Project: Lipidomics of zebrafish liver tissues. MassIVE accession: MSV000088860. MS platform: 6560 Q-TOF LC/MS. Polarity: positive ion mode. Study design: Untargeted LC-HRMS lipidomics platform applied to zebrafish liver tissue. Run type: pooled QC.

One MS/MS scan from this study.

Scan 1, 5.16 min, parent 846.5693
**Low** 567.2424 / 762.0189 / 808.5765
**Mid** 185.0765 / 185.1327 [C14H17+] / 241.1420 [C13H21O4+] / 414.8386 / 474.3017 / 663.4792 / 787.4844 / 828.5530 [C48H79NO8P+ (H2O lost)] / 829.7148
**Top** 184.0725 [C5H15NO4P+] / 846.5609 [precursor]
ID: Probably PC 40:8;O, C48H80NO9P, as [M+H]+.
